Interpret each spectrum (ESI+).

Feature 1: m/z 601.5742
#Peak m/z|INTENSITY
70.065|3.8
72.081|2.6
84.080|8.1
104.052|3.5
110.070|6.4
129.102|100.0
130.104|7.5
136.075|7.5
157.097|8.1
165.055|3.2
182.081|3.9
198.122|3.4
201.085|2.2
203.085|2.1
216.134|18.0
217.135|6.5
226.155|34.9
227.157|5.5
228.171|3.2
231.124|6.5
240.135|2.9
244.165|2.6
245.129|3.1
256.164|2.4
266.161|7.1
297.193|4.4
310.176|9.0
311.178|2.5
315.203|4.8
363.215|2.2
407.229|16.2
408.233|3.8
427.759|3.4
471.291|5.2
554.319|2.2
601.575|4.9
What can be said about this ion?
Fragments with one fitting formula: 110.070 C5H8N3+, 84.080 C5H10N+. It comes off at 179 s.

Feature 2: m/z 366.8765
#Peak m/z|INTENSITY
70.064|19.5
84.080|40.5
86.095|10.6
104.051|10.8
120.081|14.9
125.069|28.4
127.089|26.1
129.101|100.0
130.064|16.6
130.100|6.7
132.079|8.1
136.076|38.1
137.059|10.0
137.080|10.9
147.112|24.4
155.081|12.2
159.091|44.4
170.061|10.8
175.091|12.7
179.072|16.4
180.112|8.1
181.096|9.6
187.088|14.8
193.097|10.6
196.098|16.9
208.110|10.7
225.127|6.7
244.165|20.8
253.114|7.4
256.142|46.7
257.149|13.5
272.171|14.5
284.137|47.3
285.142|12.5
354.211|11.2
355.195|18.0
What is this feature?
Fragments with one fitting formula: 159.091 C10H11N2+, 147.112 C6H15N2O2+, 136.076 C8H10NO+, 130.064 C9H8N+, 86.095 C5H12N+, 84.080 C5H10N+, 70.064 C4H8N+. Possible markers: 159.091 (tryptophan immonium), 136.076 (tyrosine immonium), 130.064 (indole methylene). It comes off at 180 s.

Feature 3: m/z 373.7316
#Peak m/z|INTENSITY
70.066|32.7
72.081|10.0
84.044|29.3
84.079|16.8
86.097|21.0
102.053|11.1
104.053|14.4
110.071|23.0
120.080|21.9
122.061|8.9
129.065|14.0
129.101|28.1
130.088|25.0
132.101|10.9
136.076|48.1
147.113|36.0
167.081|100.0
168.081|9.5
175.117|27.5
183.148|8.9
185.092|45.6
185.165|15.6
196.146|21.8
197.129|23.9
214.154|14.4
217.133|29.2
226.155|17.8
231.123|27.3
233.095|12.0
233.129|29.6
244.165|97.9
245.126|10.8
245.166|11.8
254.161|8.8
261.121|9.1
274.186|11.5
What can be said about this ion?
Fragments with one fitting formula: 136.076 C8H10NO+, 129.065 C5H9N2O2+, 122.061 C7H8NO+, 110.071 C5H8N3+, 86.097 C5H12N+, 84.044 C4H6NO+, 72.081 C4H10N+, 70.066 C4H8N+. Possible markers: 136.076 (tyrosine immonium), 110.071 (histidine immonium), 86.097 (leucine or isoleucine immonium). It comes off at 181 s.

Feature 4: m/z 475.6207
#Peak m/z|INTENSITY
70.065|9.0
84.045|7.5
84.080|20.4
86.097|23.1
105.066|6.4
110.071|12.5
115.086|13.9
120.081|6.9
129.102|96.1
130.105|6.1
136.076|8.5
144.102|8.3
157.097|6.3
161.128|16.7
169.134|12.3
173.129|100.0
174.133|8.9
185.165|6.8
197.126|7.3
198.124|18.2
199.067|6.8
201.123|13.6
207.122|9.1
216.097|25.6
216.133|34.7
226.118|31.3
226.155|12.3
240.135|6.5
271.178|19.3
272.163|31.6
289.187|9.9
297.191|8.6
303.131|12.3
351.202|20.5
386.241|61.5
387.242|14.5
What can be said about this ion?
Fragments with one fitting formula: 169.134 C9H17N2O+, 136.076 C8H10NO+, 129.102 C6H13N2O+, 115.086 C5H11N2O+, 105.066 C3H9N2O2+, 86.097 C5H12N+, 84.080 C5H10N+, 84.045 C4H6NO+, 70.065 C4H8N+. Possible markers: 86.097 (leucine or isoleucine immonium), 84.080 (lysine or pipecolate immonium). It comes off at 182 s.

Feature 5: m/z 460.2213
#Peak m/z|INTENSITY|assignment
70.065|12.8|C4H8N+
84.044|7.2|C4H6NO+
84.080|19.2|C5H10N+
86.098|7.1|
102.054|13.6|
104.052|9.0|
110.070|40.1|
120.080|7.7|
125.071|9.1|C6H9N2O+
127.085|100.0|
128.088|14.3|
129.102|65.5|C6H13N2O+
136.076|53.0|C8H10NO+
138.067|8.0|
155.081|28.9|C7H11N2O2+
159.093|17.2|
165.054|12.6|C9H9O3+
170.060|7.3|C11H8NO+
175.089|62.3|
178.133|7.1|C10H16N3+
182.079|8.8|
187.070|7.8|
203.083|9.5|
223.154|15.8|
233.097|10.0|
240.133|7.3|C11H18N3O3+
248.159|27.9|C10H22N3O4+
251.149|10.9|
253.166|8.1|C12H21N4O2+
256.144|34.3|C15H18N3O+
266.115|8.3|
284.131|15.6|C20H16N2+•
313.166|8.9|C17H21N4O2+ (loss of C5H9NO4)
361.197|7.0|
412.232|10.0|
424.198|10.8|C22H26N5O4+ (loss of 2 H2O)
Which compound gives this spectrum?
Ion formula probably C22H30N5O6+. It comes off at 183 s.

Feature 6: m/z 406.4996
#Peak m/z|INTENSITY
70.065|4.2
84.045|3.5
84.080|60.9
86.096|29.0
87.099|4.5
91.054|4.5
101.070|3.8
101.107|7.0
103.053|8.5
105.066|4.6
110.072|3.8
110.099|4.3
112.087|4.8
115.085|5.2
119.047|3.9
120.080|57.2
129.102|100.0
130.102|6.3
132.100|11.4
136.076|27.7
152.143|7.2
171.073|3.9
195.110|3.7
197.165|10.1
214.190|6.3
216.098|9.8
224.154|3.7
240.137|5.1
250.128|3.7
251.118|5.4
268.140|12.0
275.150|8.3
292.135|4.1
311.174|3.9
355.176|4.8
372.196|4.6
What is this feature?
Fragments with one fitting formula: 152.143 C10H18N+, 101.107 C5H13N2+, 86.096 C5H12N+, 84.080 C5H10N+. Possible markers: 86.096 (leucine or isoleucine immonium), 84.080 (lysine or pipecolate immonium). It comes off at 184 s.

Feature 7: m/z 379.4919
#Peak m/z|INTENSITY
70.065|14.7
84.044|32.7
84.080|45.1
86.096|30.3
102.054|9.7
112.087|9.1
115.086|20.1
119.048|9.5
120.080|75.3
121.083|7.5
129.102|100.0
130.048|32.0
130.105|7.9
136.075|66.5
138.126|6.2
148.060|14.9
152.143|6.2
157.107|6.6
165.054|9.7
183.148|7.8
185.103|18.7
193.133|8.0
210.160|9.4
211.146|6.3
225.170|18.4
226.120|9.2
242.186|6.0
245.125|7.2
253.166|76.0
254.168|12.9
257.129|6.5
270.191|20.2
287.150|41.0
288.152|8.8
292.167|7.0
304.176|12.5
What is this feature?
Fragments with one fitting formula: 157.107 C6H13N4O+, 152.143 C10H18N+, 115.086 C5H11N2O+, 86.096 C5H12N+, 84.080 C5H10N+, 84.044 C4H6NO+, 70.065 C4H8N+. Possible markers: 86.096 (leucine or isoleucine immonium), 84.080 (lysine or pipecolate immonium), 84.044 (glutamate or glutamine fragment). It comes off at 185 s.

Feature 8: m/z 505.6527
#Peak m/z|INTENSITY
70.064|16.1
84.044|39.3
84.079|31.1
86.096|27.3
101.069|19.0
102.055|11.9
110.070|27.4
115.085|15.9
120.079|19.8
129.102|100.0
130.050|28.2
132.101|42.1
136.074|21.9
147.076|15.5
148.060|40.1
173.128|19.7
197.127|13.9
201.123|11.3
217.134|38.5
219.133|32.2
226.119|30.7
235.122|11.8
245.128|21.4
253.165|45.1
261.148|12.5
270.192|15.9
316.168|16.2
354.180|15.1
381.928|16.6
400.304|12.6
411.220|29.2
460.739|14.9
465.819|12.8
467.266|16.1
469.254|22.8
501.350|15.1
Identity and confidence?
Fragments with one fitting formula: 147.076 C5H11N2O3+, 130.050 C5H8NO3+, 102.055 C4H8NO2+, 86.096 C5H12N+, 84.044 C4H6NO+, 70.064 C4H8N+. Possible markers: 86.096 (leucine or isoleucine immonium), 84.044 (glutamate or glutamine fragment), 70.064 (proline immonium). It comes off at 186 s.

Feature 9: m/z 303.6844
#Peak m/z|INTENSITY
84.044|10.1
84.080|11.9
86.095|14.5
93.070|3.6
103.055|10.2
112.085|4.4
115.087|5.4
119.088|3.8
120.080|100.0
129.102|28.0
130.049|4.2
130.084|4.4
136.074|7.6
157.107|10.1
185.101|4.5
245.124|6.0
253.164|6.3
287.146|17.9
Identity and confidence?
Fragments with one fitting formula: 103.055 C8H7+, 84.080 C5H10N+, 84.044 C4H6NO+. It comes off at 186 s.

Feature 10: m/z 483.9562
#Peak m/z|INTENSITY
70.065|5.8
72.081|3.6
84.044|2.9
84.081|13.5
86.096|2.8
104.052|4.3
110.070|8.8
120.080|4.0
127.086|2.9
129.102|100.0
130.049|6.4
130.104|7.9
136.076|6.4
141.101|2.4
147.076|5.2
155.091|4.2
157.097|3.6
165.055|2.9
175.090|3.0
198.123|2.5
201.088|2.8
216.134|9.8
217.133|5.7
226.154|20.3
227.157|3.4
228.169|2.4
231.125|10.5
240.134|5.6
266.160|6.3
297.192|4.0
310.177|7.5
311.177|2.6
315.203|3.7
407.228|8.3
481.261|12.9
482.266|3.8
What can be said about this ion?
Fragments with one fitting formula: 147.076 C5H11N2O3+, 136.076 C8H10NO+, 130.049 C5H8NO3+, 110.070 C5H8N3+, 84.081 C5H10N+, 70.065 C4H8N+. It comes off at 187 s.

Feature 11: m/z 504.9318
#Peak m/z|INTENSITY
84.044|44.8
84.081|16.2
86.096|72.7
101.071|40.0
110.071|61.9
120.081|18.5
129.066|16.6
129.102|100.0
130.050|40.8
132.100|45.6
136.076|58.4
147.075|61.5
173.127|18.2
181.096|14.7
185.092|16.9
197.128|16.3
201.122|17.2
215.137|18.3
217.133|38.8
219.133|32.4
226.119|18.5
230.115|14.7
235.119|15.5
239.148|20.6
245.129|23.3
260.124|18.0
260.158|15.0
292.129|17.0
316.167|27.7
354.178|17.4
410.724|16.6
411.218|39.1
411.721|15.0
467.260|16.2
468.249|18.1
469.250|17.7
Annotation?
Fragments with one fitting formula: 147.075 C5H11N2O3+, 136.076 C8H10NO+, 130.050 C5H8NO3+, 129.066 C5H9N2O2+, 110.071 C5H8N3+, 101.071 C4H9N2O+, 86.096 C5H12N+, 84.081 C5H10N+, 84.044 C4H6NO+. Possible markers: 136.076 (tyrosine immonium), 110.071 (histidine immonium), 86.096 (leucine or isoleucine immonium). It comes off at 187 s.

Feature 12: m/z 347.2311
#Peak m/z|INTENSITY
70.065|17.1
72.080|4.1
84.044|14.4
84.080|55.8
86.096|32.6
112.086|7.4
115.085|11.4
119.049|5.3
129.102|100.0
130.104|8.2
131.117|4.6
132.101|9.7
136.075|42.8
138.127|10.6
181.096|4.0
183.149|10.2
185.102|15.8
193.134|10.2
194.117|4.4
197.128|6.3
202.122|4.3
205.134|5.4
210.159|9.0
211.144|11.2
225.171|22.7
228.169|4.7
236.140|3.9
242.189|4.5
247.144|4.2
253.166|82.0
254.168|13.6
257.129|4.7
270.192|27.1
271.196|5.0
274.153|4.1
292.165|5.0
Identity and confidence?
Fragments with one fitting formula: 138.127 C9H16N+, 112.086 C5H10N3+, 86.096 C5H12N+, 84.080 C5H10N+, 84.044 C4H6NO+, 70.065 C4H8N+. Possible markers: 86.096 (leucine or isoleucine immonium), 84.080 (lysine or pipecolate immonium), 70.065 (proline immonium). It comes off at 188 s.

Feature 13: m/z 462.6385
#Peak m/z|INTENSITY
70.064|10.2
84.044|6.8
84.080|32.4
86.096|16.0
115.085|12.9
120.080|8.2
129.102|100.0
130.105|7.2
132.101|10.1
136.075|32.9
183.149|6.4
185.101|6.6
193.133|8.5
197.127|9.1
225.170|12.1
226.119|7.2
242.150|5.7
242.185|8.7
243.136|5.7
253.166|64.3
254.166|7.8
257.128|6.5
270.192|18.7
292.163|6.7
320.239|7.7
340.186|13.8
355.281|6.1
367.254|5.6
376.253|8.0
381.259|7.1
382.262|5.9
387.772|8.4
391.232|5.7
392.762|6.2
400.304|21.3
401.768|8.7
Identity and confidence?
Fragments with one fitting formula: 115.085 C5H11N2O+, 86.096 C5H12N+, 84.080 C5H10N+, 84.044 C4H6NO+, 70.064 C4H8N+. Possible markers: 86.096 (leucine or isoleucine immonium), 84.080 (lysine or pipecolate immonium). It comes off at 189 s.

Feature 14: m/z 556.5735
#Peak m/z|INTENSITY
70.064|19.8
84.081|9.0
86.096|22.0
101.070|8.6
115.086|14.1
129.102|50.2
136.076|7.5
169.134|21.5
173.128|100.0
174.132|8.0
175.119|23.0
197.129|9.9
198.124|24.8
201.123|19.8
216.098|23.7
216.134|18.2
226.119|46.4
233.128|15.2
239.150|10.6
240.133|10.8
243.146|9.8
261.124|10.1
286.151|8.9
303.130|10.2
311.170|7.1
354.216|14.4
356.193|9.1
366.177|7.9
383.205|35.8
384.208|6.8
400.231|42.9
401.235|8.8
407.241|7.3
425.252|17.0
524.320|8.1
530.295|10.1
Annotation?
Fragments with one fitting formula: 169.134 C9H17N2O+, 136.076 C8H10NO+, 115.086 C5H11N2O+, 101.070 C4H9N2O+, 86.096 C5H12N+, 84.081 C5H10N+, 70.064 C4H8N+. Possible markers: 86.096 (leucine or isoleucine immonium), 70.064 (proline immonium). It comes off at 190 s.

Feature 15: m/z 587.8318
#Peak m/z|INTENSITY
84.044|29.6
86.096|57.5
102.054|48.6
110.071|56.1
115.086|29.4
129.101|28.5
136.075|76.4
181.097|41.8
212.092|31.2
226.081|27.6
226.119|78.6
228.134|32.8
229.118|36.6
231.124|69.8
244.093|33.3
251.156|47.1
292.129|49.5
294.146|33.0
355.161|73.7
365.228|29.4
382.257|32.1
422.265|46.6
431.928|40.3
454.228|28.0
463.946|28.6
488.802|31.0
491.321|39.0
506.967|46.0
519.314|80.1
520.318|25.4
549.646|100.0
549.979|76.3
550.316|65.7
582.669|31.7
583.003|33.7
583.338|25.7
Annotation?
Fragments with one fitting formula: 115.086 C5H11N2O+, 102.054 C4H8NO2+, 86.096 C5H12N+, 84.044 C4H6NO+. Possible markers: 86.096 (leucine or isoleucine immonium), 84.044 (glutamate or glutamine fragment). It comes off at 190 s.

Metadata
Organism or sample type: Mus musculus
MS platform: impact
This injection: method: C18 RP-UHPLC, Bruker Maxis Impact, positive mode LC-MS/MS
